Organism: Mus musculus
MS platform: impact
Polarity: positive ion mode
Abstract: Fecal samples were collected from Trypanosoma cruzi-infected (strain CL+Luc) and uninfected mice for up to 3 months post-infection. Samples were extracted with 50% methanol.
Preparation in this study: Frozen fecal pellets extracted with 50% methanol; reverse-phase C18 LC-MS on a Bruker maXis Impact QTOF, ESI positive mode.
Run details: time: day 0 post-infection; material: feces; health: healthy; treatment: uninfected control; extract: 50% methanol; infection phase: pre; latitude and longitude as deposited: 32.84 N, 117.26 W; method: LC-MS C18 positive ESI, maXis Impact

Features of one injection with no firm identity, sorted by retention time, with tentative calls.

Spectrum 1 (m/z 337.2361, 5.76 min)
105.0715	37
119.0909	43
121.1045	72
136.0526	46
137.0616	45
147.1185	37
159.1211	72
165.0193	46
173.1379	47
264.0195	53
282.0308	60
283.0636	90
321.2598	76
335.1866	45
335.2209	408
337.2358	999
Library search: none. Formula: undetermined.

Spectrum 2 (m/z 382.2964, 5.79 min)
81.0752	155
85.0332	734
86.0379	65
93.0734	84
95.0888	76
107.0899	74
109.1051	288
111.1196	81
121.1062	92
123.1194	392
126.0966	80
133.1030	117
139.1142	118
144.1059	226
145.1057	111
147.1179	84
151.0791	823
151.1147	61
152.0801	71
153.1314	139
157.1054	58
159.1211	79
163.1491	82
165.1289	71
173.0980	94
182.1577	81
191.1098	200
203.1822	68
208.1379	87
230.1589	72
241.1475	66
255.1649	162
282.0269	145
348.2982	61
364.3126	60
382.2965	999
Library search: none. Formula: undetermined.

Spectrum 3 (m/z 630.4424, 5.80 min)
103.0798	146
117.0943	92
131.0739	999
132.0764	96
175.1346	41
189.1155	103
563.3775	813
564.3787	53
Composition C30H64NO12+; not identified further. This scan alone may not settle the call.

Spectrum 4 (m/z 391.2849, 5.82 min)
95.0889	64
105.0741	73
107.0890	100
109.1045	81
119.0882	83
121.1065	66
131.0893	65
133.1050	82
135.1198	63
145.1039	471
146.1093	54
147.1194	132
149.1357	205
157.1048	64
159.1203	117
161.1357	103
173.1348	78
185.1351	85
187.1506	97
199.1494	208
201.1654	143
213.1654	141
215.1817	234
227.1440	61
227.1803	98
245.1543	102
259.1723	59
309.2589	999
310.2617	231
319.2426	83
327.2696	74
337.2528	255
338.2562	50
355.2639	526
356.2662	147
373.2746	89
Composition C24H39O4+; not identified further. This scan alone may not settle the call.

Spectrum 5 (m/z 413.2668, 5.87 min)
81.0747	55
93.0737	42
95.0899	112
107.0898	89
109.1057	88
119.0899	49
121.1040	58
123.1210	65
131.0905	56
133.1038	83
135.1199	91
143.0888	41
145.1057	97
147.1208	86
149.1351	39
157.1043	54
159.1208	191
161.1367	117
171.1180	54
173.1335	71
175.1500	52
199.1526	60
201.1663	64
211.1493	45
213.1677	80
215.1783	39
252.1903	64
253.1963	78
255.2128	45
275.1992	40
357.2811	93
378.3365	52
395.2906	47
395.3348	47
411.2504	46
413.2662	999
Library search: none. Formula: undetermined.

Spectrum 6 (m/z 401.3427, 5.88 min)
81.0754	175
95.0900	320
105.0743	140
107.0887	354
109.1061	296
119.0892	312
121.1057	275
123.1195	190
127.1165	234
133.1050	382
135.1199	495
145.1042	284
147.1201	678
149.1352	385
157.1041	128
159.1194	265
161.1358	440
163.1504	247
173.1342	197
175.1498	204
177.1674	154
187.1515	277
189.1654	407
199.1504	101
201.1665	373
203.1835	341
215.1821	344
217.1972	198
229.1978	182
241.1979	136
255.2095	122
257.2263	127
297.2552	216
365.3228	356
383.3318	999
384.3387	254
Composition C27H45O2+; not identified further. Much of the strong signal is not assigned to this ion.

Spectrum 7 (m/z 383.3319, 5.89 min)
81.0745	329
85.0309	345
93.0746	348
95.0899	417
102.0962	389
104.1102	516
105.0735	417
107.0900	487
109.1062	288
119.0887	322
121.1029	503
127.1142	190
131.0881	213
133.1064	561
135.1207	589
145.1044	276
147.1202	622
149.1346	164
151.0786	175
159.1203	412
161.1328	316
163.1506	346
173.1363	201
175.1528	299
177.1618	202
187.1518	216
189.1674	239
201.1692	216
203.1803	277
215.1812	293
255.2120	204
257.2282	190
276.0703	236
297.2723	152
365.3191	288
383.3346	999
Composition C27H43O+; not identified further. Much of the strong signal is not assigned to this ion.

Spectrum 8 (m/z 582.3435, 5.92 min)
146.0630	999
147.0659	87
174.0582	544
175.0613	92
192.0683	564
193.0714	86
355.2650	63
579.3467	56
Composition C34H48NO7+; not identified further. This scan alone may not settle the call. Much of the strong signal is not assigned to this ion.

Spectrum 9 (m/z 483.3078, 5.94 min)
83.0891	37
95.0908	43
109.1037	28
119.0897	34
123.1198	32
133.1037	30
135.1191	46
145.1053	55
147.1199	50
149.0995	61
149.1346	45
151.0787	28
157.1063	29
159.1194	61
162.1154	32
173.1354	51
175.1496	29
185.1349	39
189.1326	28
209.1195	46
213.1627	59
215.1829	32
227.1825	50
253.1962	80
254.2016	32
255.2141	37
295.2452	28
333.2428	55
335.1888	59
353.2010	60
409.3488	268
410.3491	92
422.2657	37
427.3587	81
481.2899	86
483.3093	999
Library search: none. Formula: undetermined.

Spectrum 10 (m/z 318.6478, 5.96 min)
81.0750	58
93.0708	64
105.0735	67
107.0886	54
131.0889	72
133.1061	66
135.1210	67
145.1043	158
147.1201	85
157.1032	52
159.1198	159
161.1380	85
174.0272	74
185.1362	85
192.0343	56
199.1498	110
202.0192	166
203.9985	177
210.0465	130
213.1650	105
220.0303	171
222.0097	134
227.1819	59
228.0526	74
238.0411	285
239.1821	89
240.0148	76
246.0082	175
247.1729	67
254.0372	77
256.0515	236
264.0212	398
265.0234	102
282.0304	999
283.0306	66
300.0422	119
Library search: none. Formula: undetermined.

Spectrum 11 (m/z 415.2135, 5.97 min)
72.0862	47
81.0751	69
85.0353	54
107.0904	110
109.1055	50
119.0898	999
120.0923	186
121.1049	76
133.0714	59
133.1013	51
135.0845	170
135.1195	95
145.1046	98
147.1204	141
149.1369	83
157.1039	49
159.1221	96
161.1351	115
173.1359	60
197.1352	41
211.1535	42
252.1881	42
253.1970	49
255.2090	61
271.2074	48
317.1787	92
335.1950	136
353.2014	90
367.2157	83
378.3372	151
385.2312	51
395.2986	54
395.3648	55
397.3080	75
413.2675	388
Tentative composition C24H31O6+. Much of the strong signal is not assigned to this ion.

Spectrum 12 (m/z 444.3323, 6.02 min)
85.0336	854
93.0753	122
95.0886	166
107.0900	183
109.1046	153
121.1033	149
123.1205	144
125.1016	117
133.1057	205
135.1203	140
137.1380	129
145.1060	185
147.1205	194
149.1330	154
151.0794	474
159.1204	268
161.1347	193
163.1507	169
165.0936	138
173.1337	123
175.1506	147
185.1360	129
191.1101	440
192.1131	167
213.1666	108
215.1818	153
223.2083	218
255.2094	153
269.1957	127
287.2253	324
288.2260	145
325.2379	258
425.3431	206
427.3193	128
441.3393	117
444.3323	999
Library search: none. Formula: undetermined.

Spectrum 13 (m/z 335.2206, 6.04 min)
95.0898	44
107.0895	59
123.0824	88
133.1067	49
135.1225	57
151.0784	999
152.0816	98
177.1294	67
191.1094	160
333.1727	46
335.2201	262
Tentative composition C18H32NaO4+. The call may need more than this one scan. Much of the strong signal is not assigned to this ion.

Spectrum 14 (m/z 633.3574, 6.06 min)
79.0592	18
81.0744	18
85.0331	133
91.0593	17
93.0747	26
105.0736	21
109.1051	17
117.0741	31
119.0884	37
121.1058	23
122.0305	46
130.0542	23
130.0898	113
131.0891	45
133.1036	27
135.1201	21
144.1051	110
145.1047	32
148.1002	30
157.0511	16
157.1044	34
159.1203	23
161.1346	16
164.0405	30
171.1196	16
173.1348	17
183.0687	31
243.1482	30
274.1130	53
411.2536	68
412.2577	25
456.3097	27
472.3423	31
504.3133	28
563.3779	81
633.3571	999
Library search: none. Formula: undetermined.

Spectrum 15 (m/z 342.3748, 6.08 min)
81.0741	13
93.0726	12
95.0900	16
105.0738	19
109.1062	12
184.2097	52
186.2243	103	C12H28N+ loss of C10H20O
187.2250	17
202.2182	89	C12H28NO+ loss of C10H20
340.3582	45
342.3747	999	C22H48NO+ (precursor)
Likely formula C22H48NO ([M]+, ion C22H48NO+). This scan alone may not settle the call.
Structure candidates for C22H48NO [M]+, most likely first: 0.19 CCCCCCCCCC[N+](C)(C)CCCCCCCCCCO (in silico); 0.81 something else
